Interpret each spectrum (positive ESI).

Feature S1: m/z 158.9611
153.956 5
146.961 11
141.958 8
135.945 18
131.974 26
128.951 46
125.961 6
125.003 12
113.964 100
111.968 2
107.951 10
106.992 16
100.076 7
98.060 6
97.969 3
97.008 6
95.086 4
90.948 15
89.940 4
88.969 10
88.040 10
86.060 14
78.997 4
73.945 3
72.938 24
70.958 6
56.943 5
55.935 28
Reads as inorganic or metal-containing ion. Confidence 0.80. Retention 0.6 min.

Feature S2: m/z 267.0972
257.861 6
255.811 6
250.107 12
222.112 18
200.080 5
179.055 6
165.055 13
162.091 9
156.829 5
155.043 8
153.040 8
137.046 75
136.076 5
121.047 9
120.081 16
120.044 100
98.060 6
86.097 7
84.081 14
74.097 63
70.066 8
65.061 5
Likely formula C12H14N2O5 ([M+H]+, ion C12H15N2O5+). Retention 0.5 min.

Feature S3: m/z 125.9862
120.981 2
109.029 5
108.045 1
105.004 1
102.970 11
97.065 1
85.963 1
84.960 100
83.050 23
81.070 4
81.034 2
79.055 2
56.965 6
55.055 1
Probably not a sample metabolite as such: calcium adduct ion, CaC3H4NO2+. Confidence 0.65. Retention 0.6 min.

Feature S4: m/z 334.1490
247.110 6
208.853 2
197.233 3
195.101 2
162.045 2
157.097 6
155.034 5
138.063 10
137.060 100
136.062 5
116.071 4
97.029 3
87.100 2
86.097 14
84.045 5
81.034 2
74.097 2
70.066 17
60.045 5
[M+NH4]+ of C14H20O8; a weak lead is vanilloloside, COc1cc(CO)ccc1OC1OC(CO)C(O)C(O)C1O or something close to it. Confidence 0.61. Retention 0.6 min.
Fragment ions: 137.060: C8H9O2+ loss of C6H15NO6 | 155.034: C7H7O4+ loss of C7H17NO4
Chance of each structure for C14H20O8 [M+NH4]+: vanilloloside, COc1cc(CO)ccc1OC1OC(CO)C(O)C(O)C1O 0.61 | something else 0.39

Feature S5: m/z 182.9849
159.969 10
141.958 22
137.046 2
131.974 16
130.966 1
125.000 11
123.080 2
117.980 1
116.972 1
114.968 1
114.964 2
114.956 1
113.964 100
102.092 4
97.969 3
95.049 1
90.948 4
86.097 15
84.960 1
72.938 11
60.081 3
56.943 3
Reads as inorganic or metal-containing ion. Confidence 0.80. Retention 0.6 min.

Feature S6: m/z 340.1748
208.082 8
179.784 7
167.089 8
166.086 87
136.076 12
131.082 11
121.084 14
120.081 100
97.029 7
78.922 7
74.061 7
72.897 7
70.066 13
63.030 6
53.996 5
Ion formula probably C17H26NO6+. Confidence 0.65. Retention 0.5 min.
Fragment ions: 70.066: C4H8N+ | 74.061: C3H8NO+ | 97.029: C5H5O2+ | 120.081: C8H10N+ | 136.076: C8H10NO+ | 166.086: C9H12NO2+ loss of C8H14O4 | 208.082: C7H14NO6+ loss of C10H12

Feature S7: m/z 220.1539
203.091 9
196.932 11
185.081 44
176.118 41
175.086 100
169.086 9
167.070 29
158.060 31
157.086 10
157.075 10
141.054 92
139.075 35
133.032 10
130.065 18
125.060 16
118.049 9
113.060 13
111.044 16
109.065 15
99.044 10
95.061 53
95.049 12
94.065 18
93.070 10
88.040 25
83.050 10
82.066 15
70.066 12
Ion formula C10H22NO4+; adduct and structure open. A better scan would help confirm this. Some main peaks are unassigned, so the spectrum may be mixed. Retention 0.5 min.

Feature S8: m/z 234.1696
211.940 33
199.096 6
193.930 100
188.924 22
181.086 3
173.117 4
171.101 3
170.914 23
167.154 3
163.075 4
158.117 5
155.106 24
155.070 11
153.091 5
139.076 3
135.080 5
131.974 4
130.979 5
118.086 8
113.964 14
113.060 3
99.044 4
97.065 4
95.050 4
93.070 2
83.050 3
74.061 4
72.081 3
Ion formula probably C11H24NO4+. A better scan would help confirm this. Some main peaks are unassigned, so the spectrum may be mixed. Retention 0.6 min.

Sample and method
Species: Homo sapiens
Acquired on: Q Exactive
Study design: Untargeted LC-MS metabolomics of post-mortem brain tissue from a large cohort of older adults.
Run details: material: brain tissue
Dataset: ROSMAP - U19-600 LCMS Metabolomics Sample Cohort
